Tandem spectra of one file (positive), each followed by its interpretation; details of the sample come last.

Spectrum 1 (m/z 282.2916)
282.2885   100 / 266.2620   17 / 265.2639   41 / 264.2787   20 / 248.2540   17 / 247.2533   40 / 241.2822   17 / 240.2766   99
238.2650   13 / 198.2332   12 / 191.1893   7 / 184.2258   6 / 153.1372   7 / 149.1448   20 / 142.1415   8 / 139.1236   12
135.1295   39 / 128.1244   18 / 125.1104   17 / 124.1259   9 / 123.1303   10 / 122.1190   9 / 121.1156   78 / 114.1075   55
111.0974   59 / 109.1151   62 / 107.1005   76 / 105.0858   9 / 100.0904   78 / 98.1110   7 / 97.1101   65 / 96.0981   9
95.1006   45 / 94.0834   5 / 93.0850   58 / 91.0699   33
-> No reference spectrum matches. No confident formula. Neutral losses: NH3 to 265.2639, H2O to 264.2787, H2O + NH3 to 247.2533. Eluted at 5.4 min.

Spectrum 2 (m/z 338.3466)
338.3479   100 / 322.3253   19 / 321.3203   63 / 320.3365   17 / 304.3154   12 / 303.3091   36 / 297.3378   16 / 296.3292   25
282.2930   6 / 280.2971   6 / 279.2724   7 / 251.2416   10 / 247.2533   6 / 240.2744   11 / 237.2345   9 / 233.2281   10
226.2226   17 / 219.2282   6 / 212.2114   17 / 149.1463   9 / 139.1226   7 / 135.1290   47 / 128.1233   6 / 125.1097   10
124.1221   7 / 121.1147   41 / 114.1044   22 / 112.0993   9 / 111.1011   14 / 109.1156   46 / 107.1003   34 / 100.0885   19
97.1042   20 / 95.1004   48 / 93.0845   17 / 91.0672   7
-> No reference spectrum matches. No confident formula. Neutral losses: NH3 to 321.3203, H2O to 320.3365, H2O + NH3 to 303.3091, C3H9N to 279.2724. Eluted at 7.2 min.

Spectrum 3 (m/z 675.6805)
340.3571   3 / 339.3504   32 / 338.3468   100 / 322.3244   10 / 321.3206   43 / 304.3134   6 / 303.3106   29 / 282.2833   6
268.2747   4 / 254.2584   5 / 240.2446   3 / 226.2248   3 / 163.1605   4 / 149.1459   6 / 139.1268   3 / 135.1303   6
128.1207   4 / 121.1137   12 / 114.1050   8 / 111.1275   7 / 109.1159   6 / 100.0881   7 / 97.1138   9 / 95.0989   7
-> Ion formula C44H87N2O2+; adduct and structure open. This scan alone may not settle the call. Some main peaks are unassigned, so the spectrum may be mixed. Eluted at 7.2 min.

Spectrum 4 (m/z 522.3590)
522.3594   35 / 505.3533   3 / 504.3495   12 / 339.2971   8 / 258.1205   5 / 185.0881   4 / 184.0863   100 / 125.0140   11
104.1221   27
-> Ion formula probably C26H53NO7P+. Likely class: Glycerophospholipids. This scan alone may not settle the call. Eluted at 3.8 min.
Assigned peaks: 522.3594 = C26H53NO7P+ (precursor) | 504.3495 = C26H51NO6P+

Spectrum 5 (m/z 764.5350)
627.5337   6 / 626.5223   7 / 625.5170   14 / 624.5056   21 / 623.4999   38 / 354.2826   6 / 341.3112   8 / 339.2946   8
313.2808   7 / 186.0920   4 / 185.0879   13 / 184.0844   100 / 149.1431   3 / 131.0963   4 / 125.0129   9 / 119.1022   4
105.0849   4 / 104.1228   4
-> Ion formula probably C43H75NO8P+. Likely class: Glycerophospholipids. Eluted at 7.7 min.
Assigned peaks: 354.2826 = C24H36NO+

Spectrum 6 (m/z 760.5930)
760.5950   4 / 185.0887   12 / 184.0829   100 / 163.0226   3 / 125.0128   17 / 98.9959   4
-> Ion formula probably C42H83NO8P+. This scan alone may not settle the call. Eluted at 8.7 min.

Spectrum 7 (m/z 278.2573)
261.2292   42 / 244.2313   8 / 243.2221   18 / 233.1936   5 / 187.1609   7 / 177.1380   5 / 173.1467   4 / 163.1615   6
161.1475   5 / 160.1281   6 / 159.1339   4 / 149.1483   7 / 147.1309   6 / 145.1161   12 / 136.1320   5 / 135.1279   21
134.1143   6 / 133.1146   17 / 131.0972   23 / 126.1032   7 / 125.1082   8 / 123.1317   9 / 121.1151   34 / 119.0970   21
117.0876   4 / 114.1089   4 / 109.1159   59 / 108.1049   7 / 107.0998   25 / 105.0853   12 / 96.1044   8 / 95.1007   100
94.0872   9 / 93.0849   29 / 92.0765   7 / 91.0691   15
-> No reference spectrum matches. No confident formula. Neutral losses: NH3 to 261.2292. Eluted at 4.3 min.

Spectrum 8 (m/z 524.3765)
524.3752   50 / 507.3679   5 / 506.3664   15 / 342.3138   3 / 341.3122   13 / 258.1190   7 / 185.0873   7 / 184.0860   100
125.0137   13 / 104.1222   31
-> Ion formula probably C26H55NO7P+. This scan alone may not settle the call. Eluted at 4.4 min.
Assigned peaks: 524.3752 = C26H55NO7P+ (precursor) | 506.3664 = C26H53NO6P+

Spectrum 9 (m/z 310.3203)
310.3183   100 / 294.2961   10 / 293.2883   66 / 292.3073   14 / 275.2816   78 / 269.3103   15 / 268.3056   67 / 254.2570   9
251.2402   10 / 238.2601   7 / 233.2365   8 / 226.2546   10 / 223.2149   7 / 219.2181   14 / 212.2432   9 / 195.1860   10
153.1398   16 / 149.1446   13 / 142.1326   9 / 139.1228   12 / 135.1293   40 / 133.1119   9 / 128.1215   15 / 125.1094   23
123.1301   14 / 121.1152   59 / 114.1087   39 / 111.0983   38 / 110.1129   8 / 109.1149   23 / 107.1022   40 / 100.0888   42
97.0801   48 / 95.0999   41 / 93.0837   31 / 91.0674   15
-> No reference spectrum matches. No confident formula. Neutral losses: H2O to 292.3073, H2O + NH3 to 275.2816, C4H8 to 254.2570. Eluted at 6.4 min.

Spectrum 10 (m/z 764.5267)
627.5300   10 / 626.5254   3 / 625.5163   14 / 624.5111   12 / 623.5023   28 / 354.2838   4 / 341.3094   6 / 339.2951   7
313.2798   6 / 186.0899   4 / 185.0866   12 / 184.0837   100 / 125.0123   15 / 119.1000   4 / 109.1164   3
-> Ion formula probably C43H75NO8P+. Some main peaks are unassigned, so the spectrum may be mixed. Eluted at 7.1 min.

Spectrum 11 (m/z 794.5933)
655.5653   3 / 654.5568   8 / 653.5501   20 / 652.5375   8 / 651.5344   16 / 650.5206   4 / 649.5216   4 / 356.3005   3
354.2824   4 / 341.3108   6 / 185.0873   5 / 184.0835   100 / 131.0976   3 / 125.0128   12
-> Ion formula probably C42H85NO10P+. Eluted at 7.8 min.
Assigned peaks: 654.5568 = C39H77NO4P+ | 653.5501 = C36H78O7P+ | 184.0835 = C5H14NO6+

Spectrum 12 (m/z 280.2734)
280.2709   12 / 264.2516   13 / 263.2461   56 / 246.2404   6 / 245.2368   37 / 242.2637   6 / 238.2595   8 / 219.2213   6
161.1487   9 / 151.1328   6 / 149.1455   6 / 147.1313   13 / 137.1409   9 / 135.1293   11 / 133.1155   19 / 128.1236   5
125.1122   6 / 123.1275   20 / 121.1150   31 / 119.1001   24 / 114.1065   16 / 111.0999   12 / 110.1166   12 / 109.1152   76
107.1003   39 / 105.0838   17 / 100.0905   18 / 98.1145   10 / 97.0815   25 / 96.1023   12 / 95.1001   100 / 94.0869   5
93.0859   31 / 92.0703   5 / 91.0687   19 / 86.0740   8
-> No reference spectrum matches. No confident formula. Neutral losses: NH3 to 263.2461, H2O + NH3 to 245.2368. Eluted at 4.7 min.

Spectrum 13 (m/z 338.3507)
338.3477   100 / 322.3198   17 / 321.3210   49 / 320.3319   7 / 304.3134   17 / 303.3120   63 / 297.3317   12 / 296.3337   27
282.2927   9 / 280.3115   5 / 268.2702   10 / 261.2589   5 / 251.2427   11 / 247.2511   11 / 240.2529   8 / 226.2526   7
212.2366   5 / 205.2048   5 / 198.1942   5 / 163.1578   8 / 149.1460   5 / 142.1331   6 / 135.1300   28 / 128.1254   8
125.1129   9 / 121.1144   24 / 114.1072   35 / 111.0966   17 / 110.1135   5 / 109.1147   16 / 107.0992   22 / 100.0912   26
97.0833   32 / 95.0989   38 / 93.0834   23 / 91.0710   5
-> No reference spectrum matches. No confident formula. Neutral losses: NH3 to 321.3210, H2O + NH3 to 303.3120. Eluted at 7.2 min.

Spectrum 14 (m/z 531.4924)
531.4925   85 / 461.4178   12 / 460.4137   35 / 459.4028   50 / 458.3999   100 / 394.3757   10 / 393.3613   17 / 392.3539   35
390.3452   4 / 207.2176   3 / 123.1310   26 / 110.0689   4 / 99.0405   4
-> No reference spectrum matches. Tentative formulas, best first: C34H63N2O2+ (60% of fragment height). The first would be C34H62N2O2 as [M+H]+. Assuming C34H63N2O2+: assigned ions: 460.4137 C30H54NO2+, 458.3999 C30H52NO2+, 392.3539 C25H46NO2+. Eluted at 7.9 min.

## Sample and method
Source: Mus musculus
Mass spectrometer: micrOTOF-Q II
Preparation in this study: Heart tissue extracted into aqueous and organic phases; analysed by LC-MS on a micrOTOF-Q II.
Study design: Hearts of C3H/HeJ mice infected with Trypanosoma cruzi were extracted into aqueous and organic fractions and profiled by LC-MS to study determinants of Chagas disease progression. Samples cover different infection durations and extract types, plus QC, blanks and check mixes.
Strain: C3H/HeJ
Treatment: infected with Trypanosoma cruzi
Extract: organic
Material: heart tissue
Dataset: Determinants of Chagas disease progression
Tags: Chagas disease, Trypanosoma cruzi, heart, cardiac, GNPS, mouse
Accession: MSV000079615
